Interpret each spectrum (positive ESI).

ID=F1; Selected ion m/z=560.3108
560.3140 / 1000 "C26H52KNO7P+ (precursor)"
501.2397 / 195 "C23H43KO7P+ (C3H9N lost)"
543.3758 / 23
162.9542 / 22
440.1411 / 19
543.4037 / 17
177.1100 / 12
305.2603 / 10
373.2487 / 10
261.2122 / 6
Assignment: Tentatively the lipid LPC 18:1 (C26H52NO7P, [M+K]+). This scan alone may not settle the call. Confidence 0.65. RT = 1.6 min

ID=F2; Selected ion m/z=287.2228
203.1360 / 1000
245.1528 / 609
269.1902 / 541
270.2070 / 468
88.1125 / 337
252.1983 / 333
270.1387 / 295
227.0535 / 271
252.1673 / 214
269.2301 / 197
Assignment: Tentative composition C16H31O4+. This scan alone may not settle the call. RT = 1.6 min

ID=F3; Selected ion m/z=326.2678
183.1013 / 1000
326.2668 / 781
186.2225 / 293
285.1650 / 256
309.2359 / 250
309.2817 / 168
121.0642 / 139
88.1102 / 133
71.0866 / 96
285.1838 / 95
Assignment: Tentative formulas, best first: C19H36NO3+ (34% of fragment height). RT = 1.6 min

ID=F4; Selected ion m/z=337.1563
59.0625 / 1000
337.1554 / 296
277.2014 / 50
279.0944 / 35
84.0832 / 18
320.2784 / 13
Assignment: Tentative composition C23H22NaO+. This ion alone may not settle the call. Some main peaks are unassigned, so the spectrum may be mixed. RT = 1.6 min

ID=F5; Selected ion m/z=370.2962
227.1273 / 1000 "C12H19O4+ (C9H21N lost)"
370.2939 / 901 "C21H40NO4+ (precursor)"
157.0986 / 473
353.2684 / 279 "C21H37O4+ (NH3 lost)"
165.0903 / 216 "C10H13O2+"
121.0634 / 179
142.0763 / 133
329.1740 / 104
353.2001 / 68
203.1079 / 64
Assignment: Likely formula C21H36O4 ([M+NH4]+, ion C21H40NO4+). This scan alone may not settle the call. Confidence 0.83. RT = 1.6 min.
Ranked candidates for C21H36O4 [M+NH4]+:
35% CCCCCCC(C)(C)c1ccc(OCCOCCOCCO)cc1
65% something else

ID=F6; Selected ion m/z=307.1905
149.0224 / 1000 "C8H5O3+ (C10H22O lost)"
177.0538 / 245 "C10H9O3+ (C8H18O lost)"
307.1925 / 164 "C18H27O4+ (precursor)"
195.0649 / 84 "C10H11O4+ (C8H16 lost)"
121.0293 / 35
163.0400 / 13
Assignment: [M+H]+ of C18H26O4; a weak lead is 2-O-(3-methylbutyl) 1-O-pentyl benzene-1,2-dicarboxylate, CCCCCOC(=O)c1ccccc1C(=O)OCCC(C)C or something close to it. Confidence 0.51. RT = 1.7 min

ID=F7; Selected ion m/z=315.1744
117.0693 / 1000 "C9H9+ (C14H14O lost)"
315.1724 / 765 "C23H23O+ (precursor)"
91.0550 / 160 "C7H7+"
115.0545 / 77 "C9H7+"
298.2447 / 67
193.0981 / 52
195.1123 / 39
297.2487 / 30
90.0905 / 29
298.1400 / 28
Assignment: Tentative composition C23H23O+. This ion alone may not settle the call. Confidence 0.58. RT = 1.7 min

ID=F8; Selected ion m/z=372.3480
159.1164 / 1000 "C12H15+"
372.3469 / 877 "C22H46NO3+ (precursor)"
283.2619 / 650 "C18H35O2+ (C4H11NO lost)"
133.0645 / 536
355.1906 / 317
309.1867 / 176
355.1053 / 112
205.1225 / 108
144.0927 / 55
233.1505 / 50
Assignment: Likely 2-hexadecanoyloxyethyl-(2-hydroxyethyl)-dimethylazanium, CCCCCCCCCCCCCCCC(=O)OCC[N+](C)(C)CCO or a close isomer (C22H46NO3, [M]+). Confidence 0.70. RT = 1.7 min.
Ranked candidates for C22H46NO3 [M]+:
70% 2-hexadecanoyloxyethyl-(2-hydroxyethyl)-dimethylazanium, CCCCCCCCCCCCCCCC(=O)OCC[N+](C)(C)CCO
30% something else

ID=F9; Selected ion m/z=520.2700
503.2401 / 1000 "C31H35O6+ (NH3 lost)"
461.2547 / 108 "C29H35NO4+•"
105.0699 / 102 "C8H9+"
383.1861 / 99 "C23H27O5+ (C8H11NO lost)"
249.1156 / 97
119.0856 / 94 "C9H11+"
369.1653 / 60
263.1295 / 46
447.1630 / 34
397.1642 / 26
Assignment: Tentative composition C31H38NO6+. Confidence 0.58. RT = 1.7 min

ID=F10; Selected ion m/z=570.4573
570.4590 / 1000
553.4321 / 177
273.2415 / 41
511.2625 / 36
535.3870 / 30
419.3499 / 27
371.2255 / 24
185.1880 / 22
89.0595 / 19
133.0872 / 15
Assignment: Precursor loses NH3 to 553.4321. By mass alone: 89.0595 C4H9O2+. RT = 1.7 min

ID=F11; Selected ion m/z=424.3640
239.1483 / 1000 "C10H23O6+ (C12H27N lost)"
424.3638 / 885 "C22H50NO6+ (precursor)"
407.3365 / 506 "C22H47O6+ (NH3 lost)"
133.0850 / 210
149.0223 / 194
407.2800 / 160
89.0595 / 129
177.1100 / 57
167.0317 / 28
195.1230 / 28
Assignment: Likely Laureth-5, CCCCCCCCCCCCOCCOCCOCCOCCOCCO or a close isomer (C22H46O6, [M+NH4]+). Confidence 0.77. RT = 1.7 min.
Ranked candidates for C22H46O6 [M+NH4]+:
77% Laureth-5, CCCCCCCCCCCCOCCOCCOCCOCCOCCO
4% CCCCCCCCCCC(C)OCCOCCOCCOCCOCCO
19% something else

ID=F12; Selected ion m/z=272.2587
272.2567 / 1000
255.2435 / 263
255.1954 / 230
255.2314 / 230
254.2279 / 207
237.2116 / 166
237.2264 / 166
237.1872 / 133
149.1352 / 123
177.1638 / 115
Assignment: Tentative composition C16H34NO2+. RT = 1.7 min

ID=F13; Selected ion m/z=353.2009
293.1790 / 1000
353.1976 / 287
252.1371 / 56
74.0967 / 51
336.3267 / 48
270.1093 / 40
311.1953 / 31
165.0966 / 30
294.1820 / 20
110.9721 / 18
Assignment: Precursor loses C2H4O2 to 293.1790. By mass alone: 74.0967 C4H12N+. RT = 1.7 min

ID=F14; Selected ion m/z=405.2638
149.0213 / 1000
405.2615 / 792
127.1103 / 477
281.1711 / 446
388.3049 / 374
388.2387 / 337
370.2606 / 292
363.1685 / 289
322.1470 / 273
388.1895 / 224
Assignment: Tentative composition C24H37O5+. This scan alone may not settle the call. RT = 1.8 min

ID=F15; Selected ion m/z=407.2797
149.0229 / 1000 "C8H5O3+"
407.2814 / 499 "C24H39O5+ (precursor)"
167.0346 / 153 "C8H7O4+"
239.1493 / 124
279.1557 / 75
389.2685 / 56 "C24H37O4+ (H2O lost)"
129.1255 / 48
111.1192 / 45
69.0723 / 39
113.1320 / 38
Assignment: Likely formula C24H38O5 ([M+H]+, ion C24H39O5+). This scan alone may not settle the call. Confidence 0.92. RT = 1.8 min

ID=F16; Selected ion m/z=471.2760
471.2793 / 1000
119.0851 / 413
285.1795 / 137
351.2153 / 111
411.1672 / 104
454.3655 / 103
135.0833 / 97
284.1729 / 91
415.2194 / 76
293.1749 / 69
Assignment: By mass alone: 119.0851 C9H11+. RT = 1.8 min

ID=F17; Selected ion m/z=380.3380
195.1217 / 1000 "C8H19O5+ (C12H27N lost)"
363.3111 / 807 "C20H43O5+ (NH3 lost)"
380.3371 / 555 "C20H46NO5+ (precursor)"
133.0855 / 174
89.0604 / 163
102.1278 / 136
177.1127 / 60
151.0975 / 40
251.0473 / 13
362.1557 / 12
Assignment: Likely 3,6,9,12-Tetraoxatetracosan-1-ol, CCCCCCCCCCCCOCCOCCOCCOCCO or a close isomer (C20H42O5, [M+NH4]+). Confidence 0.79. RT = 1.8 min.
Ranked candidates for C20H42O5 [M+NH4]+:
79% 3,6,9,12-Tetraoxatetracosan-1-ol, CCCCCCCCCCCCOCCOCCOCCOCCO
4% 2-[2-[2-[2-(3-methylundecoxy)ethoxy]ethoxy]ethoxy]ethanol, CCCCCCCCC(C)CCOCCOCCOCCOCCO
17% something else

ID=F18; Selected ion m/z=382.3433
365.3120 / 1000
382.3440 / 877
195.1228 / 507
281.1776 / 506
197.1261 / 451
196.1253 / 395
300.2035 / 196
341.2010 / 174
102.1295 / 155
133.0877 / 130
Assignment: No annotation. RT = 1.8 min

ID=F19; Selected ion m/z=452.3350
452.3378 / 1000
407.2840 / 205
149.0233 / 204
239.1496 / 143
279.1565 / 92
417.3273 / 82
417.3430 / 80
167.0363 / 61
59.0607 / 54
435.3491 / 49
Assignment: By mass alone: 59.0607 C2H7N2+. RT = 1.8 min

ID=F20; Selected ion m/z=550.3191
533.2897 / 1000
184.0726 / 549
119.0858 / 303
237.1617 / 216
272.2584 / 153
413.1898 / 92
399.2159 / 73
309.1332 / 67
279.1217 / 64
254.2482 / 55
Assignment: Precursor loses NH3 to 533.2897. By mass alone: 119.0858 C9H11+. RT = 1.8 min

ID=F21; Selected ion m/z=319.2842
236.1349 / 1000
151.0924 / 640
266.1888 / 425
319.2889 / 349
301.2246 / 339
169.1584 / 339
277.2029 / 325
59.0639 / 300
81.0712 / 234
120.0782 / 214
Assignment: Composition C18H39O4+; not identified further. This scan alone may not settle the call. RT = 1.8 min

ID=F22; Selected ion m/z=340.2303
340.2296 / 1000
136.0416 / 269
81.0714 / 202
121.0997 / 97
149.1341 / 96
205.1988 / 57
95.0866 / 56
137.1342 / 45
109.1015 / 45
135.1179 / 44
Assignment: By mass alone: 109.1015 C8H13+. RT = 1.9 min

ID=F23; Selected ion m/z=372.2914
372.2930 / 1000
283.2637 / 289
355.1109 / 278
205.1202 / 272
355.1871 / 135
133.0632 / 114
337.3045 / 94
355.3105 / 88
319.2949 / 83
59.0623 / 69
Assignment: Unassigned. RT = 1.9 min

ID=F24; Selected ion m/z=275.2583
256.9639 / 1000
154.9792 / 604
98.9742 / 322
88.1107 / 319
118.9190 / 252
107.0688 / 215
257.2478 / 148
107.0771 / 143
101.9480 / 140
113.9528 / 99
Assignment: Tentative composition C16H35O3+. This scan alone may not settle the call. RT = 1.9 min

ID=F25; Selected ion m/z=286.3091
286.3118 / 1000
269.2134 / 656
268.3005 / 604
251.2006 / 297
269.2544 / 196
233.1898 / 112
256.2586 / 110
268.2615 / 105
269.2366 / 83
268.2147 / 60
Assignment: Tentative composition C18H40NO+. This scan alone may not settle the call. RT = 1.9 min

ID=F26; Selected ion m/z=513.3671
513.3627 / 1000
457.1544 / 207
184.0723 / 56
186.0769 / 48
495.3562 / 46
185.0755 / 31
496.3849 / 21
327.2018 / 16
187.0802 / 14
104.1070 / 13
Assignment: Precursor loses H2O to 495.3562. By mass alone: 104.1070 C5H14NO+. RT = 1.9 min

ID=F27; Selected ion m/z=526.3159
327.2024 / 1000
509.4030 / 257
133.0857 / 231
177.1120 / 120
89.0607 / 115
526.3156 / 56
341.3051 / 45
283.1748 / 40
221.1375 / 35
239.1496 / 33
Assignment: Tentative composition C24H49NO9P+. RT = 1.9 min

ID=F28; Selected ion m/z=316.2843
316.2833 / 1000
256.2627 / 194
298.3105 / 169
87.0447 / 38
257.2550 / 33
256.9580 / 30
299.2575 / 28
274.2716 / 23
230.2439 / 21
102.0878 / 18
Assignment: Tentative composition C18H38NO3+. This ion alone may not settle the call. RT = 2.0 min

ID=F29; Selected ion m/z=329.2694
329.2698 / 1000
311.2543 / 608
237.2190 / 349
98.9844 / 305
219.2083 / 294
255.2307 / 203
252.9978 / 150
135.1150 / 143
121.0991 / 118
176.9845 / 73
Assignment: Tentative composition C19H37O4+. This scan alone may not settle the call. RT = 2.0 min

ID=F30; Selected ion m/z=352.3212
352.3214 / 1000 "C22H42NO2+ (precursor)"
335.2953 / 538 "C22H39O2+ (NH3 lost)"
74.0978 / 114
95.0865 / 46
317.2821 / 38 "C22H37O+ (H2O + NH3 lost)"
81.0695 / 31 "C6H9+"
109.1004 / 24 "C8H13+"
123.1167 / 23 "C9H15+"
67.0557 / 22
299.2778 / 17
Assignment: Composition C22H42NO2+; not identified further. This scan alone may not settle the call. Confidence 0.98. RT = 2.0 min

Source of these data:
Run details: method: positive mode QTOF lipidomics; run type: pooled QC
Project: Metabolomics Workbench ST000678 - GNPS - Functional genomics study on Non Alcoholic fatty liver disease (NAFLD)
Accession: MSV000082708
